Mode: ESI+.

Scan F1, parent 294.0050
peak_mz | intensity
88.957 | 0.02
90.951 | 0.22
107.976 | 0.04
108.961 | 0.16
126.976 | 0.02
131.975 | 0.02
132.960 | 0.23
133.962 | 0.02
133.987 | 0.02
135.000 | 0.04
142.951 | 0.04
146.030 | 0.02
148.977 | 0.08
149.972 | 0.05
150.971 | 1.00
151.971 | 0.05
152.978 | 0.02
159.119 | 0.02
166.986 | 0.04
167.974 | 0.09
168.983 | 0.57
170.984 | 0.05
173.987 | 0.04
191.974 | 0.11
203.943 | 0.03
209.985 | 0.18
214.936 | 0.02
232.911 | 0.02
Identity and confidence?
Likely inorganic or metal-containing ion. (p = 0.80). Eluted at 74 s.

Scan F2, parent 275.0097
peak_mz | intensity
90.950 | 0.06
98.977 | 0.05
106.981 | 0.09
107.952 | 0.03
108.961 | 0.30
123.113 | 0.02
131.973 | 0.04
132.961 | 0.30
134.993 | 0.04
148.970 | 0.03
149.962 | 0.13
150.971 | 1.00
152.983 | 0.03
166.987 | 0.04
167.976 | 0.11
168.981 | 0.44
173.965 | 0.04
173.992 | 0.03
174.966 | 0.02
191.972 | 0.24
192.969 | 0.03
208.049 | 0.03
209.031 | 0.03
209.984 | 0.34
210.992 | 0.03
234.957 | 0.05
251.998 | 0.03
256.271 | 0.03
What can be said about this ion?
Likely inorganic or metal-containing ion. (p = 0.80). Eluted at 76 s.

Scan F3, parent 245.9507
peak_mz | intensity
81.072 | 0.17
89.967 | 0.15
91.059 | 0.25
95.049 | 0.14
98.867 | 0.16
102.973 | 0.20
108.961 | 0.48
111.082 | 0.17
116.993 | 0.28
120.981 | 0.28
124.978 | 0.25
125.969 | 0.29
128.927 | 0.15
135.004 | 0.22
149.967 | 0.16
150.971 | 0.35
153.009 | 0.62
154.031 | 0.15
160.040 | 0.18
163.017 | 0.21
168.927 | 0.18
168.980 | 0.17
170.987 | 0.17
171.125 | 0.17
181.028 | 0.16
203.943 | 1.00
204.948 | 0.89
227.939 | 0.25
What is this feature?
Losses from the precursor: H2O to 227.939. Eluted at 81 s.

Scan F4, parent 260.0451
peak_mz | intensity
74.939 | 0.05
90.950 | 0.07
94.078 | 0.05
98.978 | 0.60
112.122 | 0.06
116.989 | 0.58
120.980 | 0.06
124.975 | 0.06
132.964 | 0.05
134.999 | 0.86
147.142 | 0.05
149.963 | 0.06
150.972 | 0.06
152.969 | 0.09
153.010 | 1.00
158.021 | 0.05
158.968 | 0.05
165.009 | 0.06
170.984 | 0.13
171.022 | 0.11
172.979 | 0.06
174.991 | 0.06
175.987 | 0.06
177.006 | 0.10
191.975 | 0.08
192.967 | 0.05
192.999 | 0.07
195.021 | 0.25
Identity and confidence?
Unknown. Eluted at 72 s.

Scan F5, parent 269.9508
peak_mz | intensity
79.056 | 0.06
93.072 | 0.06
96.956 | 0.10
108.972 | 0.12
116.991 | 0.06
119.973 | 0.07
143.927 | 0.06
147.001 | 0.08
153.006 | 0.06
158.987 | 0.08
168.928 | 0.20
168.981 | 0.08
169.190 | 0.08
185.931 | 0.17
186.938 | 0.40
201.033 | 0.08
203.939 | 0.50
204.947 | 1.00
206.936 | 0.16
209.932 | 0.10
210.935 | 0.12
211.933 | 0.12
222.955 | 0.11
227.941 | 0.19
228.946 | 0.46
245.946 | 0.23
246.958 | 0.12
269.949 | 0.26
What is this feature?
Losses from the precursor: C2H2O to 227.941. Eluted at 83 s.

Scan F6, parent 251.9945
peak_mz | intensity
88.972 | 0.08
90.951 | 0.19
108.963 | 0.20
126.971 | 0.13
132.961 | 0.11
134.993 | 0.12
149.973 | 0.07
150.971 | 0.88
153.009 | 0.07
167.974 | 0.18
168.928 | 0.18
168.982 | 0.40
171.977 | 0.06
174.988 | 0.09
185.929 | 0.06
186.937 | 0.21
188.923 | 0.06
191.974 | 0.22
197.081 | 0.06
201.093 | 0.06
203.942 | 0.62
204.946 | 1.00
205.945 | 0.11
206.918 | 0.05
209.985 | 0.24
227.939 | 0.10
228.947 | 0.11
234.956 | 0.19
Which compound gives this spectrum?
Likely inorganic or metal-containing ion. (p = 0.80). Eluted at 83 s.

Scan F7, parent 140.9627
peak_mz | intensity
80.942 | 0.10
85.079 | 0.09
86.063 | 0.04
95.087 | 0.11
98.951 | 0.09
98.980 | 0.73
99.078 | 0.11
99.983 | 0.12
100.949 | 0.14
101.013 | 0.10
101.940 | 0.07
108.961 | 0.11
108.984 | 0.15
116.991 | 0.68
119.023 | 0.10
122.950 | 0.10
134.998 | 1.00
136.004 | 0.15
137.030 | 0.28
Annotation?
Losses from the precursor: C2H4O2 to 80.942. Eluted at 75 s.

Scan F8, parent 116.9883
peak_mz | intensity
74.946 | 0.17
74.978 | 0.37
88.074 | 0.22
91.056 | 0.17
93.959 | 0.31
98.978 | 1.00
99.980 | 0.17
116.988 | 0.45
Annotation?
Losses from the precursor: H2O to 98.978, C2H2O to 74.978. Eluted at 82 s.

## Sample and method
Listed for the study as a whole: Mus musculus, Leishmania major
Instrument: maXis
Project: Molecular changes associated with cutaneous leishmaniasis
